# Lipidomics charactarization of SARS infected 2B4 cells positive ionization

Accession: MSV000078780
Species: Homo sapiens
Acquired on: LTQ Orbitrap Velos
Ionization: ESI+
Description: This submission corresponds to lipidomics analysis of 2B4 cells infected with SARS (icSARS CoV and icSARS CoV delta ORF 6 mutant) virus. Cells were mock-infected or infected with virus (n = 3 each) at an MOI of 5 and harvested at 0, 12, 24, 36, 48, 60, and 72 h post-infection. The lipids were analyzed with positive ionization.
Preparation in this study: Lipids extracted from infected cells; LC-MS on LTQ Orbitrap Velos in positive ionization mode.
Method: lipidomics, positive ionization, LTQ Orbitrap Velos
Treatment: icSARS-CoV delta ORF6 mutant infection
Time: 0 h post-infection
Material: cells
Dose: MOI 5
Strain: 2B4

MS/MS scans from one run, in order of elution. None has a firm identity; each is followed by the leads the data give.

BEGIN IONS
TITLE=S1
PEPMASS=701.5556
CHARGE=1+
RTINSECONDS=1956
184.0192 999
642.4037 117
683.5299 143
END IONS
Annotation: Best ion formula, uncertain: C39H78N2O6P+. A better scan would help confirm this.

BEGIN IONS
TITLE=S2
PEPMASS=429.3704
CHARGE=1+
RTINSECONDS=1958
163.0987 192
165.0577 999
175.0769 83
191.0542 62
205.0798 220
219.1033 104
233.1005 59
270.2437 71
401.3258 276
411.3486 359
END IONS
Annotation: Best ion formula, uncertain: C29H49O2+. A better scan would help confirm this. Much of the strong signal is not assigned to this ion.

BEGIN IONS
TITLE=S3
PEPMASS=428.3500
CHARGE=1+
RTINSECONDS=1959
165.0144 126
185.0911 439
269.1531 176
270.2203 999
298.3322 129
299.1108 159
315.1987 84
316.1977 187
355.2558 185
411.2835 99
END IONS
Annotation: Best ion formula, uncertain: C28H46NO2+.

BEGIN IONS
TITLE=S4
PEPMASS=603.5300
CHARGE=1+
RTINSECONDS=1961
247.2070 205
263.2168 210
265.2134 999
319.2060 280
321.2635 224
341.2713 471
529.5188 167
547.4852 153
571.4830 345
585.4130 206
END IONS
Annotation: Best ion formula, uncertain: C39H71O4+.

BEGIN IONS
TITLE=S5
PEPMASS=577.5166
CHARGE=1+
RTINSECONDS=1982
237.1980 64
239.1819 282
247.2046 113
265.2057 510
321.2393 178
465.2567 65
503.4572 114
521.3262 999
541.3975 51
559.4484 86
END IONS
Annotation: Best ion formula, uncertain: C37H69O4+. A better scan would help confirm this.

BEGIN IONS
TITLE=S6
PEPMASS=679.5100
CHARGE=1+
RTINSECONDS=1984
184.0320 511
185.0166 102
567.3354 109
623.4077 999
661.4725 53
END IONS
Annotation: Best ion formula, uncertain: C36H73NO8P+. What was isolated is the M+1 isotope of that ion.

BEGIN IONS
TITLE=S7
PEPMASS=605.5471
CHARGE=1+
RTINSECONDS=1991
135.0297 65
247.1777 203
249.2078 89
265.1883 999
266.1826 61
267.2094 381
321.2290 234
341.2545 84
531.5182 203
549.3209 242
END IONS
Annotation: The ion is C39H73O4+. A better scan would help confirm this.

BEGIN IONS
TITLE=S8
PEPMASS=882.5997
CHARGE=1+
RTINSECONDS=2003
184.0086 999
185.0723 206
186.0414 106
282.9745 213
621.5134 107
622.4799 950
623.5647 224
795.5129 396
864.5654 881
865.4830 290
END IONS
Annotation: Best ion formula, uncertain: C45H89NO13P+. Class: Glycerophospholipids. Another ion of the same compound would help confirm this.
Annotated peaks: m/z 184.0086 C3H6NO8+; m/z 622.4799 C33H69NO7P+; m/z 864.5654 C45H85O13P+•

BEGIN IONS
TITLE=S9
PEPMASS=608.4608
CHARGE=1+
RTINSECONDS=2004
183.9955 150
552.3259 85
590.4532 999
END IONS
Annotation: Tentatively the lipid LPC 24:0 (C32H66NO7P, [M+H]+).
Annotated peaks: m/z 590.4532 C32H65NO6P+ (H2O lost)

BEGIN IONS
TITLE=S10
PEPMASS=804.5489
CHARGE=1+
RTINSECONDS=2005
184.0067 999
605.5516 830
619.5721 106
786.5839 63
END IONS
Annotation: Ion C46H79NO8P+, likely [M+H]+ of C46H78NO8P; structure open. A better scan would help confirm this.
Annotated peaks: m/z 605.5516 C42H71NO+•

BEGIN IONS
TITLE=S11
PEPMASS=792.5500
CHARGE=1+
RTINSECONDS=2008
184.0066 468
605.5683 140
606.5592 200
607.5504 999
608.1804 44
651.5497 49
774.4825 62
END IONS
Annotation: Best ion formula, uncertain: C45H79NO8P+.
Annotated peaks: m/z 606.5592 C42H72NO+ (C3H7O7P lost)

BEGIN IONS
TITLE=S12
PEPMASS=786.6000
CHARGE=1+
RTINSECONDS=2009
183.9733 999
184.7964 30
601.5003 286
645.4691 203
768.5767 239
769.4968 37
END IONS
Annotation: Best ion formula, uncertain: C44H85NO8P+. A better scan would help confirm this. Much of the strong signal is not assigned to this ion.

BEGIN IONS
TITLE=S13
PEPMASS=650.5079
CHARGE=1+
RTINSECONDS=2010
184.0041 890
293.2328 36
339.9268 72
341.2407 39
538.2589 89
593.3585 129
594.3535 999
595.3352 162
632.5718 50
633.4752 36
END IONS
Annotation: Likely inorganic or metal-containing ion. A better scan would help confirm this.

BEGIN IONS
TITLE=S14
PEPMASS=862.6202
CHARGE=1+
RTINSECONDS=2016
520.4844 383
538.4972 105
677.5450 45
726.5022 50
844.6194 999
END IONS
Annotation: Best ion formula, uncertain: C46H88NO13+. A better scan would help confirm this.

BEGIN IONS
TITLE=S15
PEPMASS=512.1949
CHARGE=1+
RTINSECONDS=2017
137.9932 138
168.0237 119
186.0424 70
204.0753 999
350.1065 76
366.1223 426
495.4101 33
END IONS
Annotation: The ion is C20H34NO14+. A better scan would help confirm this. Much of the strong signal is not assigned to this ion.

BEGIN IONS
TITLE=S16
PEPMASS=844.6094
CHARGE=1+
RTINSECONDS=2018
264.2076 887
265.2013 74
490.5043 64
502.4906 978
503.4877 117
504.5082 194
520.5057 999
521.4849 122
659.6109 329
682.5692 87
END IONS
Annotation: Best ion formula, uncertain: C46H86NO12+.
Annotated peaks: m/z 264.2076 C17H28O2+•; m/z 520.5057 C34H66NO2+

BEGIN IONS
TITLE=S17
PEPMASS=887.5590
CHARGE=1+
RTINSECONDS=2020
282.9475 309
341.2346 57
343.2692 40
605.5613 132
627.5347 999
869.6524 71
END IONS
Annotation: Best ion formula, uncertain: C47H84O13P+.
Annotated peaks: m/z 282.9475 C6H4O11P+; m/z 627.5347 C41H71O4+

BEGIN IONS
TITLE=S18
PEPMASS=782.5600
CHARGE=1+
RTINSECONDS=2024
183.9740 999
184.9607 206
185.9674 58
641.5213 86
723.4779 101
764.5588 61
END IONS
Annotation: Best ion formula, uncertain: C42H82NNaO8P+. Another ion of the same compound would help confirm this.
Annotated peaks: m/z 184.9607 C4H3NaO5P+

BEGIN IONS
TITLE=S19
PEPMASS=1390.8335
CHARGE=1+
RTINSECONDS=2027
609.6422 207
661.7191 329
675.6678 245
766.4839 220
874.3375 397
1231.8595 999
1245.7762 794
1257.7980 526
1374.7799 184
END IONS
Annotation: Best ion formula, uncertain: C66H124N3O27+. Another ion of the same compound would help confirm this.

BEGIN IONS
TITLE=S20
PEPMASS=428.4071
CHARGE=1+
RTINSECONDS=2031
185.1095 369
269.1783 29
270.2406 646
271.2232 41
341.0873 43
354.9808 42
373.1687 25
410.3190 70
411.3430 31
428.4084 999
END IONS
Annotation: Best ion formula, uncertain: C26H54NO3+. A better scan would help confirm this.
Annotated peaks: m/z 270.2406 C16H32NO2+ (C10H22O lost); m/z 428.4084 C26H54NO3+ precursor

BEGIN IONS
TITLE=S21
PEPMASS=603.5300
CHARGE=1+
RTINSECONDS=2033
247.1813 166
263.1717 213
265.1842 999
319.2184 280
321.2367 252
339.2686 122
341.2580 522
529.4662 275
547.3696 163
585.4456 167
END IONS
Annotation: The ion is C39H71O4+. A better scan would help confirm this.

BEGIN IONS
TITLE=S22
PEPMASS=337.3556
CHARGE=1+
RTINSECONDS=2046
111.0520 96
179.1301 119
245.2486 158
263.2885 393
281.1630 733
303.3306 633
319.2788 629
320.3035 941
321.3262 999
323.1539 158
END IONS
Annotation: Best ion formula, uncertain: C22H45N2+. Much of the strong signal is not assigned to this ion.

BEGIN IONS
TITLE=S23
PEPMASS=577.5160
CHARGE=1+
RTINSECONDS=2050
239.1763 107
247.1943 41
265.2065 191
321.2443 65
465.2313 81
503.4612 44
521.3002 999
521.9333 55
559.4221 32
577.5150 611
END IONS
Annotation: Best ion formula, uncertain: C37H69O4+. A better scan would help confirm this. Much of the strong signal is not assigned to this ion.

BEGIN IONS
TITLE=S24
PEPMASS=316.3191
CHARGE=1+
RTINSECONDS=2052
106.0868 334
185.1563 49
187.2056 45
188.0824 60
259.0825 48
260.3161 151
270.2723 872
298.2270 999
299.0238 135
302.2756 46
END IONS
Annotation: Best ion formula, uncertain: C19H42NO2+.

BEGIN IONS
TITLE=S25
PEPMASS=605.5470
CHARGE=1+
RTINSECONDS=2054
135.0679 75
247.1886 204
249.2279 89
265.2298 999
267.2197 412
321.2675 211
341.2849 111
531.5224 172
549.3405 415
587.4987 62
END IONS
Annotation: The ion is C39H73O4+. A better scan would help confirm this.

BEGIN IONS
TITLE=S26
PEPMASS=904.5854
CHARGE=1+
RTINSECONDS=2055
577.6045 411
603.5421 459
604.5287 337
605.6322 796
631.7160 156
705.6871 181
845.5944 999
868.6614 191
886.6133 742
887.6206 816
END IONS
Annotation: Best ion formula, uncertain: C47H87NO13P+.

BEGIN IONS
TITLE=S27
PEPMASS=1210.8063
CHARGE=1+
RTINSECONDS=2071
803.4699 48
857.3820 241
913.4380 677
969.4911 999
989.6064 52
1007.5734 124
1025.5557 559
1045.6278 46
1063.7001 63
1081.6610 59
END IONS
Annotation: Best ion formula, uncertain: C61H109N11NaO12+. A better scan would help confirm this. Much of the strong signal is not assigned to this ion.

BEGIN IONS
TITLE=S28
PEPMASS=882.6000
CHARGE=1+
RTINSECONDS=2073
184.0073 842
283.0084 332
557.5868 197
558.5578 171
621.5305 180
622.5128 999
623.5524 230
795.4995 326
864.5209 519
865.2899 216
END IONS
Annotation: Best ion formula, uncertain: C52H85NO8P+. A better scan would help confirm this.

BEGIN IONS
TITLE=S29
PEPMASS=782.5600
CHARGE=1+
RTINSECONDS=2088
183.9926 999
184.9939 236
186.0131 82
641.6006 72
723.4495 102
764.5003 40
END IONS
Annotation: Best ion formula, uncertain: C42H82NNaO8P+. Another ion of the same compound would help confirm this.

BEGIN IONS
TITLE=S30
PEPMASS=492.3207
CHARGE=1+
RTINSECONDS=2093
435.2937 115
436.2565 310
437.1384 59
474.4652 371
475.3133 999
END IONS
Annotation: Best ion formula, uncertain: C28H47NO4P+. Another ion of the same compound would help confirm this. Much of the strong signal is not assigned to this ion.
